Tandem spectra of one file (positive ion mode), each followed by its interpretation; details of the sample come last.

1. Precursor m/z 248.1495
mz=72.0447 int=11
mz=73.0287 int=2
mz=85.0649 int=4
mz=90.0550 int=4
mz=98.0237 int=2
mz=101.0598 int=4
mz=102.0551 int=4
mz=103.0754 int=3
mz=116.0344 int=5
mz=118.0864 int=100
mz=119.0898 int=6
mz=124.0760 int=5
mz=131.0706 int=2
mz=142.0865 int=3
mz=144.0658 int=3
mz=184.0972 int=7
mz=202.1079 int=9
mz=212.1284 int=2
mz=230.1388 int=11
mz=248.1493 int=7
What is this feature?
Likely CCOC(=O)CCNC(=O)C(O)C(C)(C)CO (C11H21NO5, [M+H]+). Estimated probability 0.74. RT 2.5 min.
Structure candidates for C11H21NO5 [M+H]+, most likely first: CCOC(=O)CCNC(=O)C(O)C(C)(C)CO, p=0.74 | other, p=0.26
Assigned peaks: 72.0447 C3H6NO+ | 85.0649 C5H9O+ | 102.0551 C4H8NO2+ | 116.0344 C4H6NO3+ | 118.0864 C5H12NO2+ (*NCCC(=O)OCC) | 124.0760 C7H10NO+ | 184.0972 C9H14NO3+ (C2H8O2 lost) | 202.1079 C9H16NO4+ (C2H6O lost) | 230.1388 C11H20NO4+ (H2O lost) | 248.1493 C11H22NO5+ precursor

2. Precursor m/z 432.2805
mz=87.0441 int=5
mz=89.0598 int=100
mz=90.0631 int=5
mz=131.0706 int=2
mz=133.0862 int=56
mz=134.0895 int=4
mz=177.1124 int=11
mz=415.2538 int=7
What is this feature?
Likely Nonaethylene glycol, OCCOCCOCCOCCOCCOCCOCCOCCOCCO (C18H38O10, [M+NH4]+). Estimated probability 0.88. RT 2.5 min.
Structure candidates for C18H38O10 [M+NH4]+, most likely first: Nonaethylene glycol, OCCOCCOCCOCCOCCOCCOCCOCCOCCO, p=0.88 | other, p=0.12
Assigned peaks: 87.0441 C4H7O2+ | 89.0598 C4H9O2+ (*CCOCCO) | 133.0862 C6H13O3+ (*CCOCCOCCO) | 177.1124 C8H17O4+ (*CCOCCOCCOCCO) | 415.2538 C18H39O10+ (NH3 lost)

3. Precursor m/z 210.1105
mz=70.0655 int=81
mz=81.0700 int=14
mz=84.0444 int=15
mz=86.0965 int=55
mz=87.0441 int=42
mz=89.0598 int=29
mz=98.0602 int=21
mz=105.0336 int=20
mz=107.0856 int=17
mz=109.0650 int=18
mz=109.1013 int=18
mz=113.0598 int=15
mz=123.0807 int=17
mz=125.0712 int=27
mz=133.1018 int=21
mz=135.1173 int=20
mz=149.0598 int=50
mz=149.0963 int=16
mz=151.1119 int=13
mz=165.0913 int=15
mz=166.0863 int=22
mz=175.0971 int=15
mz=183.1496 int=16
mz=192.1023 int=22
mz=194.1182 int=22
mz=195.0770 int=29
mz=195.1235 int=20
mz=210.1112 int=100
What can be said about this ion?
Best ion formula, uncertain: C9H17NNaO3+. This ion alone may not settle the call. Estimated probability 0.85. RT 2.5 min.
Assigned peaks: 70.0655 C4H8N+ | 81.0700 C6H9+ | 84.0444 C4H6NO+ | 86.0965 C5H12N+ | 87.0441 C4H7O2+ | 89.0598 C4H9O2+ | 98.0602 C5H8NO+ | 105.0336 C7H5O+ | 107.0856 C8H11+ | 109.0650 C7H9O+ | 109.1013 C8H13+ | 113.0598 C6H9O2+ (C3H8NNaO lost) | 123.0807 C8H11O+ (CH6NNaO2 lost) | 210.1112 C9H17NNaO3+ precursor

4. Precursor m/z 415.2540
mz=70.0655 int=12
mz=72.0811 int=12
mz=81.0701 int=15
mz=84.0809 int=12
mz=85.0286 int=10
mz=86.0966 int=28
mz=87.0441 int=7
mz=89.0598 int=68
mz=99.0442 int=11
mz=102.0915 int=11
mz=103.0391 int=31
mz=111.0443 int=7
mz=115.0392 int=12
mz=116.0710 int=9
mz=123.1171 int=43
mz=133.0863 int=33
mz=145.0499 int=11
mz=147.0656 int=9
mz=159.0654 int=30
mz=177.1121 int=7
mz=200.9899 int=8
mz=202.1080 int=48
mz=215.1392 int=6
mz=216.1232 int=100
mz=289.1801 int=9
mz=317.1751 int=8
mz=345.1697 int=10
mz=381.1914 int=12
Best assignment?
Low-mass fragments fit 159.0654 C7H11O4+, 147.0656 C6H11O4+, 145.0499 C6H9O4+, 133.0863 C6H13O3+, 123.1171 C9H15+, 116.0710 C5H10NO2+, 115.0392 C5H7O3+, 111.0443 C6H7O2+, 103.0391 C4H7O3+, 102.0915 C5H12NO+, 99.0442 C5H7O2+, 89.0598 C4H9O2+, 87.0441 C4H7O2+, 86.0966 C5H12N+, 85.0286 C4H5O2+, 84.0809 C5H10N+, 81.0701 C6H9+, 72.0811 C4H10N+, 70.0655 C4H8N+. Commonly read as 133.0863 (polyethylene glycol unit), 89.0598 (polyethylene glycol unit), 86.0966 (leucine or isoleucine immonium), though other structures fit. Formula: undetermined. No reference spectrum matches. RT 2.5 min.

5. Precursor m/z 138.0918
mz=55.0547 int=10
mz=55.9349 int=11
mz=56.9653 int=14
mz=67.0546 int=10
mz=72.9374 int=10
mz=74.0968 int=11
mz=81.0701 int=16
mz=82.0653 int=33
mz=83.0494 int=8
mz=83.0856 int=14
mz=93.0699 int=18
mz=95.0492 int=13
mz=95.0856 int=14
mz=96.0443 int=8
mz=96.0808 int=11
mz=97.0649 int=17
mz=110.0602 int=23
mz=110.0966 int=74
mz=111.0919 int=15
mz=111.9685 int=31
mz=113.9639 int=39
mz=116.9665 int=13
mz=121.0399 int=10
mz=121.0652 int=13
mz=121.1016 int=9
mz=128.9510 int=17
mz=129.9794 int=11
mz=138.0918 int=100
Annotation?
Best ion formula, uncertain: C8H12NO+. This scan alone may not settle the call. Estimated probability 0.79. RT 2.5 min.
Assigned peaks: 55.0547 C4H7+ (C4H5NO lost) | 67.0546 C5H7+ (C3H5NO lost) | 81.0701 C6H9+ (C2H3NO lost) | 82.0653 C5H8N+ (C3H4O lost) | 83.0494 C5H7O+ (C3H5N lost) | 83.0856 C6H11+ (C2HNO lost) | 93.0699 C7H9+ (CH3NO lost) | 95.0492 C6H7O+ (C2H5N lost) | 95.0856 C7H11+ (HNCO lost) | 96.0443 C5H6NO+ (C3H6 lost) | 96.0808 C6H10N+ (C2H2O lost) | 97.0649 C6H9O+ (C2H3N lost) | 110.0602 C6H8NO+ (C2H4 lost) | 110.0966 C7H12N+ (CO lost) | 121.0652 C8H9O+ (NH3 lost) | 138.0918 C8H12NO+ precursor

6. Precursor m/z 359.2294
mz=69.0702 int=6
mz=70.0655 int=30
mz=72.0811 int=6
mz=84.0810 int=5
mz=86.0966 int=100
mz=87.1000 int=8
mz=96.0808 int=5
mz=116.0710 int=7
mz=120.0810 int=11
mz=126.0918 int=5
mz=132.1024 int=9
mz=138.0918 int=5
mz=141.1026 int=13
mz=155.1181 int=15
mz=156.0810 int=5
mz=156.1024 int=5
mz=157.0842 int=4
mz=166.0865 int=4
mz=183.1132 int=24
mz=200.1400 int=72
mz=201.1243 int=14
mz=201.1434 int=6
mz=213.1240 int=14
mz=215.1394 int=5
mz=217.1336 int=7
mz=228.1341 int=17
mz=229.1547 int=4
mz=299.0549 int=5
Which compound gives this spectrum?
[M+H]+ of C16H30N4O5; a weak lead is Asn-Leu-Ile, CCC(C)C(NC(=O)C(CC(C)C)NC(=O)C(N)CC(N)=O)C(=O)O or something close to it. Likely class: Polypeptides. Estimated probability 0.52. RT 2.5 min.
Assigned peaks: 69.0702 C5H9+ | 70.0655 C4H8N+ | 72.0811 C4H10N+ | 84.0810 C5H10N+ | 86.0966 C5H12N+ | 96.0808 C6H10N+ | 116.0710 C5H10NO2+ | 120.0810 C8H10N+ | 126.0918 C7H12NO+ | 132.1024 C6H14NO2+ | 138.0918 C8H12NO+ | 141.1026 C7H13N2O+ | 155.1181 C8H15N2O+ | 156.0810 C11H10N+ | 156.1024 C8H14NO2+ | 166.0865 C9H12NO2+ | 183.1132 C9H15N2O2+ | 200.1400 C9H18N3O2+ | 201.1243 C9H17N2O3+ | 213.1240 C10H17N2O3+ | 215.1394 C10H19N2O3+ | 217.1336 C13H17N2O+ | 228.1341 C10H18N3O3+ | 229.1547 C11H21N2O3+

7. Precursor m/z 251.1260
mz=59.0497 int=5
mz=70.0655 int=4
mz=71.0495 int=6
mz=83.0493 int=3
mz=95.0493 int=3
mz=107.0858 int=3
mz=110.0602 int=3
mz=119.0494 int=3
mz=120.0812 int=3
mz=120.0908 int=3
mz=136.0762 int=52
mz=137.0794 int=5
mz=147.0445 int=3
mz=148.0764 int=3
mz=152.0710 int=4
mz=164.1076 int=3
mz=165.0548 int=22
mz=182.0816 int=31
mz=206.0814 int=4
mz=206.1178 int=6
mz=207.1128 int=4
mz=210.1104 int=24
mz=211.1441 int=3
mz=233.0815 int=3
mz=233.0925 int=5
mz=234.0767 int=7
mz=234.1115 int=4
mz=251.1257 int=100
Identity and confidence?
Low-mass fragments fit 120.0812 C8H10N+, 107.0858 C8H11+, 95.0493 C6H7O+, 83.0493 C5H7O+, 71.0495 C4H7O+, 70.0655 C4H8N+, 59.0497 C3H7O+. Formula: undetermined. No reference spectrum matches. RT 2.5 min.

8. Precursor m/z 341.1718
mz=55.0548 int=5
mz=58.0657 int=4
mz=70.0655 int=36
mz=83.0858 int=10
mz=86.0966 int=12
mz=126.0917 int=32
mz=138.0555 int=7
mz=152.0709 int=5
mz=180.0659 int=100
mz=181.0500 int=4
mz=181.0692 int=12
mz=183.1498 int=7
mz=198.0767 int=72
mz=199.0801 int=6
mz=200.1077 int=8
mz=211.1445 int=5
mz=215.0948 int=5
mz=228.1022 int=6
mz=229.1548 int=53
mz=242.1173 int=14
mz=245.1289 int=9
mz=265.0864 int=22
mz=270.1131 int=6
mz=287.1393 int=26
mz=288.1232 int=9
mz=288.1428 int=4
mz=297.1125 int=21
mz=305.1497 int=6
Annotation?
Best ion formula, uncertain: C16H25N2O6+. This scan alone may not settle the call. Estimated probability 0.83. RT 2.5 min.
Assigned peaks: 55.0548 C4H7+ | 58.0657 C3H8N+ | 70.0655 C4H8N+ | 83.0858 C6H11+ | 86.0966 C5H12N+ | 126.0917 C7H12NO+ | 138.0555 C7H8NO2+ | 152.0709 C8H10NO2+ | 180.0659 C9H10NO3+ | 181.0500 C9H9O4+ | 183.1498 C10H19N2O+ | 198.0767 C9H12NO4+ | 200.1077 C13H14NO+ | 211.1445 C11H19N2O2+ | 228.1022 C14H14NO2+ | 229.1548 C11H21N2O3+ | 242.1173 C15H16NO2+ (CH9NO4 lost) | 245.1289 C14H17N2O2+ (C2H8O4 lost) | 270.1131 C16H16NO3+ (H9NO3 lost) | 287.1393 C16H19N2O3+ (3 H2O lost) | 288.1232 C16H18NO4+ (2 H2O + NH3 lost) | 305.1497 C16H21N2O4+ (2 H2O lost)

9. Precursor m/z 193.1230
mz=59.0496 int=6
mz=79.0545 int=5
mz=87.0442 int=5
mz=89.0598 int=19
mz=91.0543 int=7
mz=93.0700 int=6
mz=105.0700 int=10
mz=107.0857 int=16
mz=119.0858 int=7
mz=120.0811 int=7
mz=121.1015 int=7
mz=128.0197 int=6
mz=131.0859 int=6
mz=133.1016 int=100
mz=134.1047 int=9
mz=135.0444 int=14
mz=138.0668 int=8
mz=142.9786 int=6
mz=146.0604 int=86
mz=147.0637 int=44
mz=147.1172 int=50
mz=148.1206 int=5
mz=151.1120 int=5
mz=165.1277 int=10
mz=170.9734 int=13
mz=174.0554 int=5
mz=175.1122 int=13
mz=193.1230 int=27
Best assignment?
C12H17O2+; most likely C12H16O2 as [M+H]+. No structure assigned. This scan alone may not settle the call. Estimated probability 0.73. RT 2.5 min.
Assigned peaks: 59.0496 C3H7O+ | 79.0545 C6H7+ | 87.0442 C4H7O2+ | 91.0543 C7H7+ | 93.0700 C7H9+ | 105.0700 C8H9+ (C4H8O2 lost) | 107.0857 C8H11+ (C4H6O2 lost) | 119.0858 C9H11+ (C3H6O2 lost) | 121.1015 C9H13+ (C3H4O2 lost) | 131.0859 C10H11+ (C2H6O2 lost) | 133.1016 C10H13+ (C2H4O2 lost) | 135.0444 C8H7O2+ (C4H10 lost) | 147.1172 C11H15+ (CH2O2 lost) | 151.1120 C10H15O+ (C2H2O lost) | 165.1277 C11H17O+ (CO lost) | 175.1122 C12H15O+ (H2O lost) | 193.1230 C12H17O2+ precursor

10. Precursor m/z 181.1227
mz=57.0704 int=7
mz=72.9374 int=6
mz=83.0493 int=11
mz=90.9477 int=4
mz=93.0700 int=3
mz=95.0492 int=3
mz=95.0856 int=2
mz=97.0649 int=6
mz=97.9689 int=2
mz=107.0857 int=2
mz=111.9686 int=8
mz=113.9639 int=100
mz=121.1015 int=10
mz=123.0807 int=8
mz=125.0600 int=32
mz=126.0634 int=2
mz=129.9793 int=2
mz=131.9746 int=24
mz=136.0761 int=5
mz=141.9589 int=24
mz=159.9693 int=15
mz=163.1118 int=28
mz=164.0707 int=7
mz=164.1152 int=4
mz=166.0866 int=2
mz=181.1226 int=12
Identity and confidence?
Composition C11H17O2+; not identified further. This scan alone may not settle the call. Much of the strong signal is not assigned to this ion. RT 2.6 min.

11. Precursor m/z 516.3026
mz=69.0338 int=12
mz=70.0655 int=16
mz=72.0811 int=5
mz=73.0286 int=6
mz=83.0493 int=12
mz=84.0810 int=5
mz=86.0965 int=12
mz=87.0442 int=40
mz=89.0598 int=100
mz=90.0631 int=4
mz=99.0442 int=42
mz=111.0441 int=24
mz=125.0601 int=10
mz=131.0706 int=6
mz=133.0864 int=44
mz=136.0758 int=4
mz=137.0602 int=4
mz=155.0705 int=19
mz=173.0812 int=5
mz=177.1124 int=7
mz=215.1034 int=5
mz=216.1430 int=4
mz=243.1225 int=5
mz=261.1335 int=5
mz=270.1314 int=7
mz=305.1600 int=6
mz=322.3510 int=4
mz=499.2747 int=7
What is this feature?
Best ion formula, uncertain: C22H46NO12+. Estimated probability 0.69. RT 2.6 min.
Structure candidates for C22H42O12 [M+NH4]+, most likely first: OCCOCCOCCOCCOC1COC2C(OCCOCCOCCOCCO)COC12, p=0.28 | O=C(CCCCC(=O)OCCOCCOCCOCCO)OCCOCCOCCOCCO, p=0.06 | OCCOCCOCCOCCOCCOC1COC2C(OCCOCCOCCO)COC12 (in silico), p=0.03 | other, p=0.63
Assigned peaks: 69.0338 C4H5O+ | 73.0286 C3H5O2+ | 83.0493 C5H7O+ | 87.0442 C4H7O2+ | 89.0598 C4H9O2+ | 99.0442 C5H7O2+ | 111.0441 C6H7O2+ | 125.0601 C7H9O2+ | 131.0706 C6H11O3+ | 133.0864 C6H13O3+ | 137.0602 C8H9O2+ | 155.0705 C8H11O3+ | 173.0812 C8H13O4+ | 177.1124 C8H17O4+ | 243.1225 C12H19O5+ | 261.1335 C12H21O6+ | 499.2747 C22H43O12+ (NH3 lost)

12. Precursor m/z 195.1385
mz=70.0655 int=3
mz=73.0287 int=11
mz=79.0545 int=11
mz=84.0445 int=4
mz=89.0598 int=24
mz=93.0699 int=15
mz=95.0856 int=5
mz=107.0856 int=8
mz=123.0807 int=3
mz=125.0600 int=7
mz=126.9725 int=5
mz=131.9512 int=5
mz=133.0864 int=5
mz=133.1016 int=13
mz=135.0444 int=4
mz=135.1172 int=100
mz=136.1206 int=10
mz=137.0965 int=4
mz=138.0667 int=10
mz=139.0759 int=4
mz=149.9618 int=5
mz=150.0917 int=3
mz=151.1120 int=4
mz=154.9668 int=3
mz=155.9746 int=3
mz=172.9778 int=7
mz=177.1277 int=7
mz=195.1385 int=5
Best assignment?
C12H19O2+; most likely C12H18O2 as [M+H]+. No structure assigned. Estimated probability 0.74. RT 2.6 min.
Assigned peaks: 73.0287 C3H5O2+ | 79.0545 C6H7+ | 93.0699 C7H9+ | 95.0856 C7H11+ | 107.0856 C8H11+ (C4H8O2 lost) | 125.0600 C7H9O2+ (C5H10 lost) | 133.1016 C10H13+ (C2H6O2 lost) | 135.1172 C10H15+ (C2H4O2 lost) | 139.0759 C8H11O2+ (C4H8 lost) | 177.1277 C12H17O+ (H2O lost) | 195.1385 C12H19O2+ precursor

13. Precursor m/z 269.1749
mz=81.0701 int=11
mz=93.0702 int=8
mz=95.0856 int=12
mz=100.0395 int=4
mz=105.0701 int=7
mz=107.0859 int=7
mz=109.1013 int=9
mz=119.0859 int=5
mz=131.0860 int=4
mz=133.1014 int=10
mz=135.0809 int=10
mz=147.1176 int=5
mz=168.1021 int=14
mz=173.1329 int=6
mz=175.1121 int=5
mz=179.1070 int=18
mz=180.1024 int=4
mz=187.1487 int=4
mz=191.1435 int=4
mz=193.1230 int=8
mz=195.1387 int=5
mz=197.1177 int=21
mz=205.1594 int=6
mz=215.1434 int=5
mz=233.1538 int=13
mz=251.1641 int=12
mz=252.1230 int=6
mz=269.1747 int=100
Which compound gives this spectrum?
C15H25O4+; most likely C15H24O4 as [M+H]+. No structure assigned. Estimated probability 0.83. RT 2.6 min.
Assigned peaks: 81.0701 C6H9+ | 93.0702 C7H9+ | 95.0856 C7H11+ | 105.0701 C8H9+ | 107.0859 C8H11+ | 109.1013 C8H13+ | 119.0859 C9H11+ | 131.0860 C10H11+ | 133.1014 C10H13+ | 135.0809 C9H11O+ | 147.1176 C11H15+ | 173.1329 C13H17+ (C2H8O4 lost) | 175.1121 C12H15O+ (C3H10O3 lost) | 179.1070 C11H15O2+ (C4H10O2 lost) | 187.1487 C14H19+ (CH6O4 lost) | 191.1435 C13H19O+ (C2H6O3 lost) | 193.1230 C12H17O2+ (C3H8O2 lost) | 195.1387 C12H19O2+ (C3H6O2 lost) | 197.1177 C11H17O3+ (C4H8O lost) | 205.1594 C14H21O+ (CH2O2 + H2O lost) | 215.1434 C15H19O+ (3 H2O lost) | 233.1538 C15H21O2+ (2 H2O lost) | 251.1641 C15H23O3+ (H2O lost) | 269.1747 C15H25O4+ precursor

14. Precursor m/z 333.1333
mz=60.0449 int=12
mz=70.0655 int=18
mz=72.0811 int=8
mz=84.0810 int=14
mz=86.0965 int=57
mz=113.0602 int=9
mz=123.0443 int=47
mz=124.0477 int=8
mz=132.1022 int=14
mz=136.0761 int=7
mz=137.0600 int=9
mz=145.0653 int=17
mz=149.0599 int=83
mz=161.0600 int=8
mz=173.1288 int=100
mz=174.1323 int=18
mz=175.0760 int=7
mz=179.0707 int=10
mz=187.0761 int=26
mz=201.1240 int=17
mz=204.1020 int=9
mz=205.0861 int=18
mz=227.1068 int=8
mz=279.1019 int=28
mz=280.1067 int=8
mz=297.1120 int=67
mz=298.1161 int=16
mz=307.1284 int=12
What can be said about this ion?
Precursor loses 2 H2O to 297.1120, 3 H2O to 279.1019, C6H10O4 to 187.0761. Low-mass fragments fit 173.1288 C8H17N2O2+, 137.0600 C8H9O2+, 136.0761 C8H10NO+, 132.1022 C6H14NO2+, 123.0443 C7H7O2+, 113.0602 C6H9O2+, 86.0965 C5H12N+, 84.0810 C5H10N+, 72.0811 C4H10N+, 70.0655 C4H8N+, 60.0449 C2H6NO+. Commonly read as 86.0965 (leucine or isoleucine immonium), 70.0655 (proline immonium), though other structures fit. Formula: undetermined. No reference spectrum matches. RT 2.6 min.

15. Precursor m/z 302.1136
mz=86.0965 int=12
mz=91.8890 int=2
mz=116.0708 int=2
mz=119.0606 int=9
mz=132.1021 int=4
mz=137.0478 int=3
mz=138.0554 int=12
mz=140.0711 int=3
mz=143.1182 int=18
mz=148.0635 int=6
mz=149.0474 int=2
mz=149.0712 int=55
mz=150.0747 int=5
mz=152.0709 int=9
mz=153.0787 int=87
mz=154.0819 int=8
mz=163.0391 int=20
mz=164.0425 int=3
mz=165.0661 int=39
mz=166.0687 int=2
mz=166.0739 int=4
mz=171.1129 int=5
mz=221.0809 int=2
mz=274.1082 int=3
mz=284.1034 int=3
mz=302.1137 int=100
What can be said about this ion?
[M+H]+ of C15H15N3O4; best candidate, uncertain: Cc1ncc(CO)c(C=NNc2ccc(C(=O)O)cc2)c1O. Estimated probability 0.53. RT 2.6 min.
Structure candidates for C15H15N3O4 [M+H]+, most likely first: Cc1ncc(CO)c(C=NNc2ccc(C(=O)O)cc2)c1O, p=0.53 | Cc1ncc(CO)c(C=NN=Cc2ccc(O)c(O)c2)c1O, p=0.08 | other, p=0.39
Assigned peaks: 119.0606 C7H7N2+ | 138.0554 C7H8NO2+ | 149.0712 C8H9N2O+ | 152.0709 C8H10NO2+ | 153.0787 C8H11NO2+• | 163.0391 C9H7O3+ | 165.0661 C8H9N2O2+ | 302.1137 C15H16N3O4+ precursor

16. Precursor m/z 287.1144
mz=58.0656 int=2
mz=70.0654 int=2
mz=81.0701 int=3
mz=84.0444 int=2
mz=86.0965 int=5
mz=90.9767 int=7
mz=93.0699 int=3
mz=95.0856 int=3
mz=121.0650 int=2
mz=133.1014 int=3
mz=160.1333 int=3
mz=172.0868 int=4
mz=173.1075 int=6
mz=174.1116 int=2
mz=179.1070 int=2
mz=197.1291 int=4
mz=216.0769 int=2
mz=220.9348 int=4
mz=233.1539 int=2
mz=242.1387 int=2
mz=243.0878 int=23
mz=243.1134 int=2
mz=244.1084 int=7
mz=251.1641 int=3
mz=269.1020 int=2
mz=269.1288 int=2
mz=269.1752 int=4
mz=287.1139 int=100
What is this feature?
[M+H]+ of C14H14N4O3; best candidate, uncertain: 10-(2-hydroxyethyl)-7,8-dimethylbenzo[g]pteridine-2,4-dione, Cc1cc2nc3c(=O)[nH]c(=O)nc-3n(CCO)c2cc1C. Likely class: Pteridines and derivatives. Estimated probability 0.69. RT 2.6 min.
Structure candidates for C14H14N4O3 [M+H]+, most likely first: 10-(2-hydroxyethyl)-7,8-dimethylbenzo[g]pteridine-2,4-dione, Cc1cc2nc3c(=O)[nH]c(=O)nc-3n(CCO)c2cc1C, p=0.69 | other, p=0.31
Assigned peaks: 58.0656 C3H8N+ | 70.0654 C4H8N+ | 81.0701 C6H9+ | 84.0444 C4H6NO+ | 93.0699 C7H9+ | 95.0856 C7H11+ | 121.0650 C8H9O+ | 133.1014 C10H13+ | 172.0868 C10H10N3+ | 173.1075 C11H13N2+ | 216.0769 C11H10N3O2+ (C3H5NO lost) | 243.0878 C12H11N4O2+ (C2H4O lost) | 244.1084 C13H14N3O2+ (HNCO lost) | 287.1139 C14H15N4O3+ precursor

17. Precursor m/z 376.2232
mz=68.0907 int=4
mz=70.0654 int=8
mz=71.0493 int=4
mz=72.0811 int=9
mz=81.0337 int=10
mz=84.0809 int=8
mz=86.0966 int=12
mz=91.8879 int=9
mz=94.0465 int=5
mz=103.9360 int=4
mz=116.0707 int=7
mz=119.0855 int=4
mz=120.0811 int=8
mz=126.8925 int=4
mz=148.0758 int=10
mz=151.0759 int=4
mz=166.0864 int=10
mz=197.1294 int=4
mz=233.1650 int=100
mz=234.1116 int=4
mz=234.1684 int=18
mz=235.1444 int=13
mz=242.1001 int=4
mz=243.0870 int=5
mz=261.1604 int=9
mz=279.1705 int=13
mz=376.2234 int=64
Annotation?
C20H30N3O4+; most likely C20H29N3O4 as [M+H]+. No structure assigned. Estimated probability 0.84. RT 2.6 min.
Structure candidates for C20H29N3O4 [M+H]+, most likely first: Phe-Ile-Pro, CCC(C)C(NC(=O)C(N)Cc1ccccc1)C(=O)N1CCCC1C(=O)O, p=0.05 | Leu-Phe-Pro, CC(C)CC(N)C(=O)NC(Cc1ccccc1)C(=O)N1CCCC1C(=O)O, p=0.04 | Phe-Leu-Pro, CC(C)CC(NC(=O)C(N)Cc1ccccc1)C(=O)N1CCCC1C(=O)O, p=0.04 | Ile-Phe-Pro, CCC(C)C(N)C(=O)NC(Cc1ccccc1)C(=O)N1CCCC1C(=O)O, p=0.04 | other, p=0.83
Assigned peaks: 70.0654 C4H8N+ | 72.0811 C4H10N+ | 81.0337 C5H5O+ | 84.0809 C5H10N+ | 86.0966 C5H12N+ | 116.0707 C5H10NO2+ | 120.0811 C8H10N+ | 148.0758 C9H10NO+ | 151.0759 C9H11O2+ | 166.0864 C9H12NO2+ | 233.1650 C14H21N2O+ | 235.1444 C13H19N2O2+ | 261.1604 C15H21N2O2+ | 279.1705 C15H23N2O3+ (C5H7NO lost) | 376.2234 C20H30N3O4+ precursor

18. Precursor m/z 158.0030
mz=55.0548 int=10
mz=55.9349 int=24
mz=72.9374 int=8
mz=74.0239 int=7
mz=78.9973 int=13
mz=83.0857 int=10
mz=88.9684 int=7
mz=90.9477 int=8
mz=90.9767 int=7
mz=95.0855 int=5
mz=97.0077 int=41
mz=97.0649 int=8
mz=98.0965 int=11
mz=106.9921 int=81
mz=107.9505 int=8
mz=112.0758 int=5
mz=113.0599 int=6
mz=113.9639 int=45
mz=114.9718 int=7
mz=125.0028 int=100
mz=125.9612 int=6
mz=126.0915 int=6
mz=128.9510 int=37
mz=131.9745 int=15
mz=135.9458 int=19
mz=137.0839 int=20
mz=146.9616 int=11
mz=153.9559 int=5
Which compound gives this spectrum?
Likely inorganic or metal-containing ion. This scan alone may not settle the call. Estimated probability 0.78. RT 2.7 min.

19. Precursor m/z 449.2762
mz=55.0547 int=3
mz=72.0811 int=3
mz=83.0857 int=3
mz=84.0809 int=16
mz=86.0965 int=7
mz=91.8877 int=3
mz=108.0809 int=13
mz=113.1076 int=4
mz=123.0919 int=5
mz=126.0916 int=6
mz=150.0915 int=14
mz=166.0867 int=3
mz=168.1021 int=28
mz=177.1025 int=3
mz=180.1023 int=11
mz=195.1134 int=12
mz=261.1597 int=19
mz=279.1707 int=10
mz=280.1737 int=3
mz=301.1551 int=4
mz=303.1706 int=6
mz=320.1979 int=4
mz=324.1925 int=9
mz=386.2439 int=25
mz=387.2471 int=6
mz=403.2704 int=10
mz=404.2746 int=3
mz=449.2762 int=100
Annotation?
Best ion formula, uncertain: C23H37N4O5+. This scan alone may not settle the call. Estimated probability 0.69. RT 2.7 min.
Assigned peaks: 55.0547 C4H7+ | 72.0811 C4H10N+ | 83.0857 C6H11+ | 84.0809 C5H10N+ | 86.0965 C5H12N+ | 108.0809 C7H10N+ | 113.1076 C6H13N2+ | 123.0919 C7H11N2+ | 126.0916 C7H12NO+ | 150.0915 C9H12NO+ | 166.0867 C9H12NO2+ | 168.1021 C9H14NO2+ | 177.1025 C10H13N2O+ | 180.1023 C10H14NO2+ | 195.1134 C10H15N2O2+ | 261.1597 C15H21N2O2+ | 279.1707 C15H23N2O3+ | 301.1551 C17H21N2O3+ | 303.1706 C17H23N2O3+ | 320.1979 C17H26N3O3+ | 324.1925 C16H26N3O4+ | 386.2439 C22H32N3O3+ (CH5NO2 lost) | 403.2704 C22H35N4O3+ (CH2O2 lost) | 449.2762 C23H37N4O5+ precursor
